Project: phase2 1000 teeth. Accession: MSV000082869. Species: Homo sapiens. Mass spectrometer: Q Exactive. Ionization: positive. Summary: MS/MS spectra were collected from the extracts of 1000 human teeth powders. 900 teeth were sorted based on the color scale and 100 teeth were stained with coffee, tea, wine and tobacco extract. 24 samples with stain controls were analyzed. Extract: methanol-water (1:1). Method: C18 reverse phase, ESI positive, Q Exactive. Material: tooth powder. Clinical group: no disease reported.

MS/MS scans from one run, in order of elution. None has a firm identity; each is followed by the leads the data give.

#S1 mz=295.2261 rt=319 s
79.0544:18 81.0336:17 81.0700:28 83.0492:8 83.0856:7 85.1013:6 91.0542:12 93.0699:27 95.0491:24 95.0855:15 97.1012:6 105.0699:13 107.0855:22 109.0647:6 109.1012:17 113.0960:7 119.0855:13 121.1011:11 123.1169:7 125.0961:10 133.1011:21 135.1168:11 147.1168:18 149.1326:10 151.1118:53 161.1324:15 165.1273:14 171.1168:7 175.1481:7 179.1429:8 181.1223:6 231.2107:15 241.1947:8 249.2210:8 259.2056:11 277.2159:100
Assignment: A weak lead: FA 18:3;O, C18H30O3, [M+H]+.
Annotated peaks: 79.0544: C6H7+ | 81.0336: C5H5O+ | 81.0700: C6H9+ | 83.0492: C5H7O+ | 83.0856: C6H11+ | 85.1013: C6H13+ | 91.0542: C7H7+ | 93.0699: C7H9+ | 95.0491: C6H7O+ | 95.0855: C7H11+ | 97.1012: C7H13+ | 105.0699: C8H9+ | 107.0855: C8H11+ | 109.0647: C7H9O+ | 109.1012: C8H13+ | 113.0960: C7H13O+ | 119.0855: C9H11+ | 121.1011: C9H13+ | 123.1169: C9H15+ | 125.0961: C8H13O+ | 133.1011: C10H13+ | 135.1168: C10H15+ | 147.1168: C11H15+ | 149.1326: C11H17+ | 151.1118: C10H15O+ | 161.1324: C12H17+ | 165.1273: C11H17O+ | 175.1481: C13H19+ | 179.1429: C12H19O+ | 181.1223: C11H17O2+ | 231.2107: C17H27+ (loss of CH2O2 + H2O) | 241.1947: C18H25+ (loss of 3 H2O) | 249.2210: C17H29O+ (loss of CH2O2) | 259.2056: C18H27O+ (loss of 2 H2O) | 277.2159: C18H29O2+ (loss of H2O)

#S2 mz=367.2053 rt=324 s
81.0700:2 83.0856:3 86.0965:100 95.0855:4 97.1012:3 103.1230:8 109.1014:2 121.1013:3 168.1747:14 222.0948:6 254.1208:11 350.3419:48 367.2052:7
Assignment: Low-mass fragments fit 168.1747 C11H22N+, 103.1230 C5H15N2+, 86.0965 C5H12N+.

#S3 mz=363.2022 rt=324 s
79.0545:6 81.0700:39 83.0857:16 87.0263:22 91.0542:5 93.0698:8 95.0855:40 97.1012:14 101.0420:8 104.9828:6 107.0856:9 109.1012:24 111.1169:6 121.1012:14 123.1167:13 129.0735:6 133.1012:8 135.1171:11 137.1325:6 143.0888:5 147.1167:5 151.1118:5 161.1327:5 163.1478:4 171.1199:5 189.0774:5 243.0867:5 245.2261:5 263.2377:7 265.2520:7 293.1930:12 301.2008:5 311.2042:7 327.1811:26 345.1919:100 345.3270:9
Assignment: Formula candidates: C18H27N4O4+ (73% of fragment height); C17H31O8+ (73% of fragment height). If right, neutral C18H26N4O4, [M+H]+. If C18H27N4O4+: fragment formulas: 345.1919 C18H25N4O3+, 327.1811 C18H23N4O2+, 301.2008 C17H25N4O+, 189.0774 C9H9N4O+, 163.1478 C12H19+, 161.1327 C12H17+, 151.1118 C10H15O+, 147.1167 C11H15+, 137.1325 C10H17+, 135.1171 C10H15+, 133.1012 C10H13+, 123.1167 C9H15+, 121.1012 C9H13+, 111.1169 C8H15+, 109.1012 C8H13+, 107.0856 C8H11+, 97.1012 C7H13+, 95.0855 C7H11+, 93.0698 C7H9+, 91.0542 C7H7+, 83.0857 C6H11+, 81.0700 C6H9+, 79.0545 C6H7+. Neutral losses: H2O to 345.1919, 2 H2O to 327.1811.

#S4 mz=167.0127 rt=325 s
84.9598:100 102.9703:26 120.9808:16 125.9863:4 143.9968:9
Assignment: Likely inorganic or metal-containing ion.

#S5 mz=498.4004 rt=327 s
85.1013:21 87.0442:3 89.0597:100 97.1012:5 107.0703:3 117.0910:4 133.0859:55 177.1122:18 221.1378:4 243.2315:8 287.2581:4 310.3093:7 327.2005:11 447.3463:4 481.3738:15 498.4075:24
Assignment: [M+NH4]+ of C25H52O8; a weak lead is CCCCCCCCCCCOCCOCCOCCOCCOCCOCCOCCO or something close to it. Class: Organooxygen compounds.
Annotated peaks: 85.1013: C6H13+ | 89.0597: C4H9O2+ | 97.1012: C7H13+ | 117.0910: C6H13O2+ | 133.0859: C6H13O3+ | 177.1122: C8H17O4+ | 243.2315: C15H31O2+ | 327.2005: C14H31O8+ | 481.3738: C25H53O8+ (loss of NH3)
Candidates for C25H52O8 [M+NH4]+, with the chance of each: CCCCCCCCCCCOCCOCCOCCOCCOCCOCCOCCO 0.55 | none of these 0.45

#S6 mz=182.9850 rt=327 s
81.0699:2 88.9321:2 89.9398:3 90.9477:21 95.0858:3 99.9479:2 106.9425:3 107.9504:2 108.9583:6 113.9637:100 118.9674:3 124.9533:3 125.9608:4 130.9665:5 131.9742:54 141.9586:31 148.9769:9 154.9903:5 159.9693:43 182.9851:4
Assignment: Likely inorganic or metal-containing ion.

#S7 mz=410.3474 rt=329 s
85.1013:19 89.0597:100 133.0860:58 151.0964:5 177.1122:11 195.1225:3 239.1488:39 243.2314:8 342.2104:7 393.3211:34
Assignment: [M+NH4]+ of C21H44O6; a weak lead is 2-[2-[2-[2-(2-undecoxyethoxy)ethoxy]ethoxy]ethoxy]ethanol, CCCCCCCCCCCOCCOCCOCCOCCOCCO or something close to it. Class: Organooxygen compounds.
Annotated peaks: 85.1013: C6H13+ | 151.0964: C6H15O4+ | 239.1488: C10H23O6+ | 393.3211: C21H45O6+ (loss of NH3)
Candidates for C21H44O6 [M+NH4]+, with the chance of each: 2-[2-[2-[2-(2-undecoxyethoxy)ethoxy]ethoxy]ethoxy]ethanol, CCCCCCCCCCCOCCOCCOCCOCCOCCO 0.66 | CC(C)CCCCCCCCOCCOCCOCCOCCOCCO 0.05 | none of these 0.29

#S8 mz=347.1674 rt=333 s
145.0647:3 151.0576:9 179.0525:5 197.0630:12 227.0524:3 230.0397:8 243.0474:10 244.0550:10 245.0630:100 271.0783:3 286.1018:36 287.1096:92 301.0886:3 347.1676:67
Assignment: Formula candidates: C20H27O3S+ (86% of fragment height).

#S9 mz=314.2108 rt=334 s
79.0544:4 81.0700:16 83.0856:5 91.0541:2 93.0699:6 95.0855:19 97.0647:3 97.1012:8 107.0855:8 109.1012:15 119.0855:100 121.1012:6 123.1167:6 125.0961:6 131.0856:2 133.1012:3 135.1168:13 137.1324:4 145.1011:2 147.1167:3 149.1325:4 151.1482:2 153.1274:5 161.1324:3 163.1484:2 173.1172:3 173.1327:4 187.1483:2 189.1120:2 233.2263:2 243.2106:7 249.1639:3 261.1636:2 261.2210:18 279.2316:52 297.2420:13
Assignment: The ion is C20H28NO2+. This scan alone may not settle the call.
Annotated peaks: 81.0700: C6H9+ | 83.0856: C6H11+ | 93.0699: C7H9+ | 95.0855: C7H11+ | 97.1012: C7H13+ | 107.0855: C8H11+ | 109.1012: C8H13+ | 119.0855: C9H11+ | 121.1012: C9H13+ | 123.1167: C9H15+ | 125.0961: C8H13O+ | 135.1168: C10H15+ | 137.1324: C10H17+ | 149.1325: C11H17+ | 153.1274: C10H17O+ | 243.2106: C18H27+ (loss of C2HNO2)

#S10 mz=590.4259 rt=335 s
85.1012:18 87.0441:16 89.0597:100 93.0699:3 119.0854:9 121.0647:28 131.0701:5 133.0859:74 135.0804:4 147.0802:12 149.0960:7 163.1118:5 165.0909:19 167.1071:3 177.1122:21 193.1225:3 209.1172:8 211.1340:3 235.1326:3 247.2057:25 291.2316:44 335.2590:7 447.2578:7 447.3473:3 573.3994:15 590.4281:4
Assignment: [M+NH4]+ of C31H56O9; a weak lead is CCCCCCCCCc1ccc(OCCOCCOCCOCCOCCOCCOCCOCCO)cc1 or something close to it. Class: Phenol ethers.
Annotated peaks: 85.1012: C6H13+ | 87.0441: C4H7O2+ | 119.0854: C9H11+ | 121.0647: C8H9O+ | 131.0701: C6H11O3+ | 135.0804: C9H11O+ | 147.0802: C10H11O+ | 149.0960: C10H13O+ | 163.1118: C11H15O+ | 165.0909: C10H13O2+ | 209.1172: C12H17O3+ | 247.2057: C17H27O+ | 291.2316: C19H31O2+ | 447.2578: C22H39O9+ | 573.3994: C31H57O9+ (loss of NH3) | 590.4281: C31H60NO9+ precursor
Candidates for C31H56O9 [M+NH4]+, with the chance of each: CCCCCCCCCc1ccc(OCCOCCOCCOCCOCCOCCOCCOCCO)cc1 0.30 | CCCCCCC(C)(C)c1ccc(OCCOCCOCCOCCOCCOCCOCCOCCO)cc1 0.20 | none of these 0.50

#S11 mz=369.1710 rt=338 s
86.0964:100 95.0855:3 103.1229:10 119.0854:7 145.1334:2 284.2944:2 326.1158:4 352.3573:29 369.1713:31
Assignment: Ion C22H26NO2S+, likely [M+H]+ of C22H25NO2S; structure open. What was isolated is the M+1 isotope of that ion.

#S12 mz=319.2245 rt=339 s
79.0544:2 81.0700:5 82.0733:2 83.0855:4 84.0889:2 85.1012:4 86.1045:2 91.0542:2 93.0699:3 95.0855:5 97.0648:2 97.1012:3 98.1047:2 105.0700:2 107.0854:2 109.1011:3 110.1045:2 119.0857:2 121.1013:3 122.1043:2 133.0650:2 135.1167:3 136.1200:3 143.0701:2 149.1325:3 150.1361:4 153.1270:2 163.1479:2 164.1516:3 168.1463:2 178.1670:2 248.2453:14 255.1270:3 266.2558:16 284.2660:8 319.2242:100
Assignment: Low-mass fragments fit 163.1479 C12H19+, 149.1325 C11H17+, 143.0701 C7H11O3+, 135.1167 C10H15+, 121.1013 C9H13+, 119.0857 C9H11+, 109.1011 C8H13+, 107.0854 C8H11+, 105.0700 C8H9+, 97.1012 C7H13+, 97.0648 C6H9O+, 95.0855 C7H11+, 93.0699 C7H9+, 91.0542 C7H7+, 85.1012 C6H13+, 83.0855 C6H11+, 81.0700 C6H9+, 79.0544 C6H7+.

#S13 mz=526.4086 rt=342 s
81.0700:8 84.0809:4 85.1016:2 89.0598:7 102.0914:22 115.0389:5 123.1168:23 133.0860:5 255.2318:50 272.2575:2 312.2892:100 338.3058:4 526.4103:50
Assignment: Formula candidates: C30H56NO6+ (91% of fragment height). If C30H56NO6+: peaks explained: 312.2892 C19H38NO2+, 255.2318 C16H31O2+, 123.1168 C9H15+, 115.0389 C5H7O3+, 81.0700 C6H9+.

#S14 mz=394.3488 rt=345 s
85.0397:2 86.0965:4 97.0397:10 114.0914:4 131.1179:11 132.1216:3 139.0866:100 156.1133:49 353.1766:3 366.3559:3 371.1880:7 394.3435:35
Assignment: Tentative composition C24H45N2O2+. What was isolated is the M+1 isotope of that ion.

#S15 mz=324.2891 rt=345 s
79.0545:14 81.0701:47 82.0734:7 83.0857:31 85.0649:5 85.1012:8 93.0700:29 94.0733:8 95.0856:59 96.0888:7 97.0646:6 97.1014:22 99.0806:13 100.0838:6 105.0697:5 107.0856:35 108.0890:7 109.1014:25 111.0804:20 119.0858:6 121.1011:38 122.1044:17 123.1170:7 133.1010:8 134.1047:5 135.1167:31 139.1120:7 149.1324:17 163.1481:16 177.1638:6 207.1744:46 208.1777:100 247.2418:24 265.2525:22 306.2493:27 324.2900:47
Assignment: Ion C20H38NO2+, likely [M+NH4]+ of C20H34O2; structure open.
Annotated peaks: 79.0545: C6H7+ | 81.0701: C6H9+ | 83.0857: C6H11+ | 85.0649: C5H9O+ | 85.1012: C6H13+ | 93.0700: C7H9+ | 95.0856: C7H11+ | 97.0646: C6H9O+ | 97.1014: C7H13+ | 99.0806: C6H11O+ | 105.0697: C8H9+ | 107.0856: C8H11+ | 109.1014: C8H13+ | 111.0804: C7H11O+ | 119.0858: C9H11+ | 121.1011: C9H13+ | 123.1170: C9H15+ | 133.1010: C10H13+ | 135.1167: C10H15+ | 139.1120: C9H15O+ | 149.1324: C11H17+ | 163.1481: C12H19+ | 177.1638: C13H21+ | 207.1744: C14H23O+ | 247.2418: C18H31+ (loss of C2H7NO2) | 265.2525: C18H33O+ (loss of C2H5NO) | 324.2900: C20H38NO2+ precursor
